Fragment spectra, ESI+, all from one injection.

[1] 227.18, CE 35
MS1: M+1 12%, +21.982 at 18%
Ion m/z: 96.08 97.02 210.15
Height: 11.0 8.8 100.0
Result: Tentative composition C12H23N2O2+. This spectrum alone may not be enough to confirm it. Estimated probability 0.82. Elutes at 18.8 min.
Chance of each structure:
- 0.29 1,8-diazacyclotetradeca-7,14-diene-7,14-diol, OC1=NCCCCCC(O)=NCCCCC1 as [M+H]+
- 0.08 N-(6-aminohexanoyl)-6-aminohexanoic acid, NCCCCCC(=O)NCCCCCC(=O)O as [M+H-H2O]+
- 0.63 something else

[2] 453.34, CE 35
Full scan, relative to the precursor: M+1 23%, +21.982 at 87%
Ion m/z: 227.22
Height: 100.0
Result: Tentative composition C24H45N4O4+. This spectrum alone may not be enough to confirm it. Estimated probability 0.53. Elutes at 18.9 min.
Chance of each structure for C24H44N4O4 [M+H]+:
- 0.17 O=C1CCCCC(=O)NCCCCCCNC(=O)CCCCC(=O)NCCCCCCN1
- 0.10 O=C1CCCCCNC(=O)CCCCCNC(=O)CCCCCNC(=O)CCCCCN1
- 0.73 something else

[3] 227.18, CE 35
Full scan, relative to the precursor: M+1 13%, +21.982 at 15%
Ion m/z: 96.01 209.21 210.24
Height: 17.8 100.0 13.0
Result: Tentative composition C12H23N2O2+. This spectrum alone may not be enough to confirm it. Elutes at 18.9 min.

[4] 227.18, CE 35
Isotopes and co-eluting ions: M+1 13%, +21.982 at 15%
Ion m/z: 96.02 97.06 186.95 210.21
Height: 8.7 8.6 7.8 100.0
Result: Tentative composition C12H23N2O2+. This spectrum alone may not be enough to confirm it. Elutes at 18.9 min.

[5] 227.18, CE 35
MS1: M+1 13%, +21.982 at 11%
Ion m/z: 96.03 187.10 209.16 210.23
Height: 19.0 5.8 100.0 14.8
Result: Tentative composition C12H23N2O2+. This spectrum alone may not be enough to confirm it. Elutes at 18.9 min.

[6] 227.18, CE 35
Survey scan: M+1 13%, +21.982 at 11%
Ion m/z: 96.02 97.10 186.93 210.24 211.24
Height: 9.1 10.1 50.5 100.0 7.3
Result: Tentative composition C12H23N2O2+. This spectrum alone may not be enough to confirm it. Elutes at 18.9 min.

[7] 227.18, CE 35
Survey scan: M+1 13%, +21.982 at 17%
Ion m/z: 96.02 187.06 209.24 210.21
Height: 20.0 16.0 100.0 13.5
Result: Tentative composition C12H23N2O2+. This spectrum alone may not be enough to confirm it. Elutes at 18.9 min.

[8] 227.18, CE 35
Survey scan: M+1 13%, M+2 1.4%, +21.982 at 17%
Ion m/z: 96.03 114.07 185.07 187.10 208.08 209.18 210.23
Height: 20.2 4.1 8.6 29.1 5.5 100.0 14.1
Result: Tentative composition C12H23N2O2+. This spectrum alone may not be enough to confirm it. Elutes at 19.0 min.

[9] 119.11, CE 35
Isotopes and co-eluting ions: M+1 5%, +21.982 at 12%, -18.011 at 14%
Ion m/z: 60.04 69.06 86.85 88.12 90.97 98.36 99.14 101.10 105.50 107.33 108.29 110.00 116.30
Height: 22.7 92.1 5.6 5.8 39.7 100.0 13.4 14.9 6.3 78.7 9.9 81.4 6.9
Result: Tentative composition C6H15O2+. This spectrum alone may not be enough to confirm it. Elutes at 19.0 min.

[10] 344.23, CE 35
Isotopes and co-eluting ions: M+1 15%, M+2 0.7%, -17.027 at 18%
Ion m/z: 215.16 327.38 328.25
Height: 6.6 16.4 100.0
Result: Tentative composition C14H34NO8+. This spectrum alone may not be enough to confirm it. Elutes at 19.1 min.

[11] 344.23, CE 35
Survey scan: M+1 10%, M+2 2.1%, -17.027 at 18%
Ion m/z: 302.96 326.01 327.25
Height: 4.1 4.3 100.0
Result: Tentative composition C14H34NO8+. This spectrum alone may not be enough to confirm it. Elutes at 19.2 min.

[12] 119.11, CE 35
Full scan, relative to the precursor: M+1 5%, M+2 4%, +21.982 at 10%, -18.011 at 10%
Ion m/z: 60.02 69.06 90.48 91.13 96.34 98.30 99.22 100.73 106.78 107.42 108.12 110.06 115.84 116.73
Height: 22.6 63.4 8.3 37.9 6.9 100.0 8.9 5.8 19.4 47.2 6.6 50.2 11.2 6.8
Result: Tentative composition C6H15O2+. This spectrum alone may not be enough to confirm it. Elutes at 19.3 min.

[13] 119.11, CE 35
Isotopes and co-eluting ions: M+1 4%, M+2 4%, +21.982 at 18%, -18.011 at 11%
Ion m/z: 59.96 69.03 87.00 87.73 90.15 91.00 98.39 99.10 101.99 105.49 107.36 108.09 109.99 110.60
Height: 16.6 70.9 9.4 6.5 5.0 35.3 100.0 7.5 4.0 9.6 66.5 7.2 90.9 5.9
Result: Tentative composition C6H15O2+. This spectrum alone may not be enough to confirm it. Elutes at 19.3 min.

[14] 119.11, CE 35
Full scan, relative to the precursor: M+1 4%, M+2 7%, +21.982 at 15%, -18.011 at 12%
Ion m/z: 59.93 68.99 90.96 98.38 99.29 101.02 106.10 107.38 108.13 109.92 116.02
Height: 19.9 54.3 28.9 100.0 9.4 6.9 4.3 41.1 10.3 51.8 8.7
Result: Tentative composition C6H15O2+. This spectrum alone may not be enough to confirm it. Elutes at 19.4 min.

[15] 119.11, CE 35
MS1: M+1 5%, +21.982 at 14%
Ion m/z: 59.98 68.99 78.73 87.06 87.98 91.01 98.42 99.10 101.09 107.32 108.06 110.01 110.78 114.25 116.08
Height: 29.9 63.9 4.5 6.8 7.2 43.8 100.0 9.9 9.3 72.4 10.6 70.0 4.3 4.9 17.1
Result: Tentative composition C6H15O2+. This spectrum alone may not be enough to confirm it. Elutes at 19.5 min.

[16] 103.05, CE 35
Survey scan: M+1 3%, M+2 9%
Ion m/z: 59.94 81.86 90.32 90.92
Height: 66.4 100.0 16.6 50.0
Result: Tentative composition C3H7N2O2+. This spectrum alone may not be enough to confirm it. Elutes at 19.5 min.

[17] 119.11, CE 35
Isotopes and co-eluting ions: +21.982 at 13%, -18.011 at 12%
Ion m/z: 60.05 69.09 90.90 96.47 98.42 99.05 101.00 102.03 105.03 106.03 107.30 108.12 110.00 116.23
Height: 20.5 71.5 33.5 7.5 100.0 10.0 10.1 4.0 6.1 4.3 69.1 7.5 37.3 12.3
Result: Tentative composition C6H15O2+. This spectrum alone may not be enough to confirm it. Elutes at 19.5 min.

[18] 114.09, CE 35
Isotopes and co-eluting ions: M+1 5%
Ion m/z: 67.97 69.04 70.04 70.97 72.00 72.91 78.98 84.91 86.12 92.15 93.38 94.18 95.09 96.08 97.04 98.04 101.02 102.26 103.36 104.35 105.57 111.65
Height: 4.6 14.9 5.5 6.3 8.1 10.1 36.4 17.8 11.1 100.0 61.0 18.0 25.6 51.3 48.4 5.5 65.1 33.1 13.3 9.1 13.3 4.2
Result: Tentative composition C6H12NO+. This spectrum alone may not be enough to confirm it. Elutes at 19.6 min.

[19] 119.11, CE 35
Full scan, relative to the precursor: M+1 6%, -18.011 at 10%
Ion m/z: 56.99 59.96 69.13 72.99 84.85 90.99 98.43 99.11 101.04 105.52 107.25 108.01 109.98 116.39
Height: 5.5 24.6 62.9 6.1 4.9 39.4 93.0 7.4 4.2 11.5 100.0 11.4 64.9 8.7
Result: Tentative composition C6H15O2+. This spectrum alone may not be enough to confirm it. Elutes at 19.6 min.

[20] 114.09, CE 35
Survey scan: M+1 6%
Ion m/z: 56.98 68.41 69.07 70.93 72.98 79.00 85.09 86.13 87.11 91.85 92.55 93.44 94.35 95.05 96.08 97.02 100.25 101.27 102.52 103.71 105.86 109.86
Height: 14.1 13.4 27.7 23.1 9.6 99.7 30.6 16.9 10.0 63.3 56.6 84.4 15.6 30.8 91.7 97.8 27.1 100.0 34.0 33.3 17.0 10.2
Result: Tentative composition C6H12NO+. This spectrum alone may not be enough to confirm it. Elutes at 19.7 min.

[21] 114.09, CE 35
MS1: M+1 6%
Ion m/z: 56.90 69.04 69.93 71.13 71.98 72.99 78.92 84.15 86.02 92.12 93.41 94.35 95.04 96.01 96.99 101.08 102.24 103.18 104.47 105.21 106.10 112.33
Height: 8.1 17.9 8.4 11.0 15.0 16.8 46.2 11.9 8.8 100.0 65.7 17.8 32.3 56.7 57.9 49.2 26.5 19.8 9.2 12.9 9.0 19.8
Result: Tentative composition C6H12NO+. This spectrum alone may not be enough to confirm it. Elutes at 19.7 min.

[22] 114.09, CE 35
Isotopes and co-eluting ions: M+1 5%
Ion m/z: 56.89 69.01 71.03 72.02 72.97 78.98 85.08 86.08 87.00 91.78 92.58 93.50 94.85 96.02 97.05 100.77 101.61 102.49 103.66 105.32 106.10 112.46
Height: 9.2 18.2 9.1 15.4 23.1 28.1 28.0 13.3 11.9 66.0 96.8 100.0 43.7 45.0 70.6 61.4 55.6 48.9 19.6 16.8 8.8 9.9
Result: Tentative composition C6H12NO+. This spectrum alone may not be enough to confirm it. Elutes at 19.7 min.

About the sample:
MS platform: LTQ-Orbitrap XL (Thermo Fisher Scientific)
Sample metadata: blank injection
Data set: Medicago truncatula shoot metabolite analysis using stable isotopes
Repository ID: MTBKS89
